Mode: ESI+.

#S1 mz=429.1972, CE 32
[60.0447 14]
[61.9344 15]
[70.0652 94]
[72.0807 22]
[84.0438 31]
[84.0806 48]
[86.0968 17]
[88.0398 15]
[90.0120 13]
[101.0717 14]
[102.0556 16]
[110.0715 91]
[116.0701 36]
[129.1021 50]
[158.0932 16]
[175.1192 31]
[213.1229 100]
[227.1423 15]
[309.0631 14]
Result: By mass alone: 129.1021 C6H13N2O+, 116.0701 C5H10NO2+, 110.0715 C5H8N3+, 102.0556 C4H8NO2+, 88.0398 C3H6NO2+, 86.0968 C5H12N+, 84.0806 C5H10N+, 72.0807 C4H10N+, 70.0652 C4H8N+, 60.0447 C2H6NO+. No formula scored well. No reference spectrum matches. RT 4.7 min.

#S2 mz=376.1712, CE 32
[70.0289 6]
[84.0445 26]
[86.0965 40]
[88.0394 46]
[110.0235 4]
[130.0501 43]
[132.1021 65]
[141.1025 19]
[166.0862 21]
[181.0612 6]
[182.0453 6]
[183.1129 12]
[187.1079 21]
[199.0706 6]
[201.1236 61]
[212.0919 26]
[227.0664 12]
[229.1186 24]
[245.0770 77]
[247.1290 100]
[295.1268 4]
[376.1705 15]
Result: Tentatively CC(C)CC(NC(=O)CCC(N)C(=O)O)C(=O)NC(CC(=O)O)C(=O)O or a related isomer (C15H25N3O8, [M+H]+). Confidence 0.51. RT 4.7 min.
Fragment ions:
70.0289 C3H4NO+
84.0445 C4H6NO+
86.0965 C5H12N+
88.0394 C3H6NO2+
130.0501 C5H8NO3+
132.1021 C6H14NO2+
141.1025 C7H13N2O+
166.0862 C9H12NO2+
181.0612 C8H9N2O3+
182.0453 C8H8NO4+
183.1129 C9H15N2O2+
187.1079 C8H15N2O3+
199.0706 C8H11N2O4+
201.1236 C9H17N2O3+
212.0919 C10H14NO4+
227.0664 C9H11N2O5+
229.1186 C10H17N2O4+
245.0770 C9H13N2O6+
247.1290 C10H19N2O5+
376.1705 C15H26N3O8+ (precursor)

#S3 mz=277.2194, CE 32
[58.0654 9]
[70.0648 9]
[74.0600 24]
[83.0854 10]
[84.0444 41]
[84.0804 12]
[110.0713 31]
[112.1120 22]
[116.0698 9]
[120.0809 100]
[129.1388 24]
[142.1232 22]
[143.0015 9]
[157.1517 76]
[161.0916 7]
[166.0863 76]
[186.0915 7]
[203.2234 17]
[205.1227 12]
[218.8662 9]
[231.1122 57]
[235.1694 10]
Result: By mass alone: 74.0600 C3H8NO+, 70.0648 C4H8N+, 58.0654 C3H8N+. No formula scored well. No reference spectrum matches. The spectrum may be mixed. RT 4.7 min.

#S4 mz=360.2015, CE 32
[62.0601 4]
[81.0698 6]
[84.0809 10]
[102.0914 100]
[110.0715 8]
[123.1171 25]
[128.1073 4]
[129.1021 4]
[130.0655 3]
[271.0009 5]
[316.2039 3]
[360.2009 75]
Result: C17H30NO7+; most likely C17H29NO7 as [M+H]+. No structure assigned. Confidence 0.90. RT 4.8 min.
Fragment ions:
62.0601 C2H8NO+
81.0698 C6H9+
84.0809 C5H10N+
102.0914 C5H12NO+
123.1171 C9H15+
360.2009 C17H30NO7+ (precursor)
Possible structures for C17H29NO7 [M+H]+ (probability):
CC1(C)CC(OC(=O)CC(CC(=O)O)C(=O)O)CC(C)(C)N1CCO (in silico) (0.13)
none of these (0.87)

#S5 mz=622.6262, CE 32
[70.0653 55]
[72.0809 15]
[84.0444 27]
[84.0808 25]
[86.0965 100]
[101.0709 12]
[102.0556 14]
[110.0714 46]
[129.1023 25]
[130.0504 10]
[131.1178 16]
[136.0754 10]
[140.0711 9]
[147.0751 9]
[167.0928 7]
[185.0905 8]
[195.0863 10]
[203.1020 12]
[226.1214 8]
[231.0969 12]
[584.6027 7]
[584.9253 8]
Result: By mass alone: 167.0928 C7H11N4O+, 140.0711 C7H10NO2+, 136.0754 C8H10NO+, 131.1178 C6H15N2O+, 130.0504 C5H8NO3+, 129.1023 C6H13N2O+, 110.0714 C5H8N3+, 102.0556 C4H8NO2+, 101.0709 C4H9N2O+, 86.0965 C5H12N+, 84.0808 C5H10N+, 84.0444 C4H6NO+, 72.0809 C4H10N+, 70.0653 C4H8N+. No formula scored well. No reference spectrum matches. The spectrum may be mixed. RT 4.8 min.

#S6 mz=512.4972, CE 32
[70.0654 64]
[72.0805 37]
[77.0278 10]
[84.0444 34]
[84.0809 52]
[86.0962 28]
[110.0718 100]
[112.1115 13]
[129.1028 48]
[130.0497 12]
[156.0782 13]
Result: By mass alone: 130.0497 C5H8NO3+, 129.1028 C6H13N2O+, 112.1115 C7H14N+, 86.0962 C5H12N+, 84.0809 C5H10N+, 84.0444 C4H6NO+, 72.0805 C4H10N+, 70.0654 C4H8N+. No formula scored well. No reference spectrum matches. The spectrum may be mixed. RT 4.8 min.

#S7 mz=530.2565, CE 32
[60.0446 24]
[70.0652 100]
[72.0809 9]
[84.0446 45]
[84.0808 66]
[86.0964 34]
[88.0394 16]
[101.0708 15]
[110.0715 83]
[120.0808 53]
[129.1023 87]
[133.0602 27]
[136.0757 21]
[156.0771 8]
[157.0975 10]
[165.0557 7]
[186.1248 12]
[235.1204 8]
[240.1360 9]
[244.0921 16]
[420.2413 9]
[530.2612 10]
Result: By mass alone: 157.0975 C7H13N2O2+, 156.0771 C6H10N3O2+, 136.0757 C8H10NO+, 129.1023 C6H13N2O+, 120.0808 C8H10N+, 110.0715 C5H8N3+, 101.0708 C4H9N2O+, 88.0394 C3H6NO2+, 86.0964 C5H12N+, 84.0808 C5H10N+, 84.0446 C4H6NO+, 72.0809 C4H10N+, 70.0652 C4H8N+, 60.0446 C2H6NO+. No formula scored well. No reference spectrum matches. The spectrum may be mixed. RT 4.8 min.

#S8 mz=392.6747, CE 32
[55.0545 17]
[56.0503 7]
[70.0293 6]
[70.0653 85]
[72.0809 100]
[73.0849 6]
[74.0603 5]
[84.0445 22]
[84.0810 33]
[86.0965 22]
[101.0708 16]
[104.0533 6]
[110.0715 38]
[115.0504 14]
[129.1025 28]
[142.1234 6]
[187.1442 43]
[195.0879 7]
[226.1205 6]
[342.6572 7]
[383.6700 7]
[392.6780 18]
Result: By mass alone: 129.1025 C6H13N2O+, 115.0504 C4H7N2O2+, 110.0715 C5H8N3+, 101.0708 C4H9N2O+, 86.0965 C5H12N+, 84.0810 C5H10N+, 84.0445 C4H6NO+, 72.0809 C4H10N+, 70.0653 C4H8N+, 70.0293 C3H4NO+, 55.0545 C4H7+. No formula scored well. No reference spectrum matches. The spectrum may be mixed. RT 4.9 min.

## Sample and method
Species: Homo sapiens
Instrument: Thermo Q Exactive HF-X Orbitrap
Study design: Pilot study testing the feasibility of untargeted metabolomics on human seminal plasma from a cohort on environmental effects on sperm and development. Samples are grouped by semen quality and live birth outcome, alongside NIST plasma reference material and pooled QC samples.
Clinical group: normal semen quality
Material: seminal plasma
Birth outcome: Live birth
Sample: chromatography: Reversed phase; Acquity UPLC HSS T3 C18 (100 x 2.1mm, 1.8um)
Dataset: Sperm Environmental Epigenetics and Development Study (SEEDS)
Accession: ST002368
